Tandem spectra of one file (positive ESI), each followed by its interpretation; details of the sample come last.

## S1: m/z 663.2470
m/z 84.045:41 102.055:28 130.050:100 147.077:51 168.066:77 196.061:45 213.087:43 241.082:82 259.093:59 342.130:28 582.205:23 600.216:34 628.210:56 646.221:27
C25H39N6O15+; most likely C25H38N6O15 as [M+H]+. No structure assigned. Class: Carboxylic acids and derivatives. tR 62 s.
Peaks:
- 84.045 = C4H6NO+
- 102.055 = C4H8NO2+
- 130.050 = C5H8NO3+
- 147.077 = C5H11N2O3+
- 168.066 = C8H10NO3+
- 196.061 = C9H10NO4+
- 213.087 = C9H13N2O4+
- 241.082 = C10H13N2O5+
- 259.093 = C10H15N2O6+
- 342.130 = C14H20N3O7+
- 582.205 = C24H32N5O12+ (CH7NO3 lost)
- 600.216 = C24H34N5O13+ (CH5NO2 lost)
- 628.210 = C25H34N5O14+ (H2O + NH3 lost)
- 646.221 = C25H36N5O15+ (NH3 lost)

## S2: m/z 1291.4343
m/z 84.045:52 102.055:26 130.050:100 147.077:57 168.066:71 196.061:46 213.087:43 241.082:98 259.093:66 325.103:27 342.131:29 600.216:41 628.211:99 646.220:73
Possibly a dimer of the ion at 646.220. Small ions: 168.066 C8H10NO3+, 147.077 C5H11N2O3+, 130.050 C5H8NO3+, 102.055 C4H8NO2+, 84.045 C4H6NO+. Commonly read as 84.045 (glutamate or glutamine fragment), though other structures fit. Formula: undetermined. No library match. tR 63 s.

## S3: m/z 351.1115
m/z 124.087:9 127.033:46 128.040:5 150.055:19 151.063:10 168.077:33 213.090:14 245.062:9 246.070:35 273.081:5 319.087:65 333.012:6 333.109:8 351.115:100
Losses from the precursor: CH4O to 319.087. Small ions: 168.077 C7H10N3O2+, 124.087 C6H10N3+. Formula: undetermined. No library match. tR 63 s.

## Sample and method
Source given for the study: environmental samples
Instrument: Q Exactive
Study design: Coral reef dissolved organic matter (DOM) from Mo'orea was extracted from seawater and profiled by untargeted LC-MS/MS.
Method: Q Exactive LC-MS/MS, PPL extract
Material: seawater DOM (PPL extract)
Setting: coral reef, Mo'orea
Project: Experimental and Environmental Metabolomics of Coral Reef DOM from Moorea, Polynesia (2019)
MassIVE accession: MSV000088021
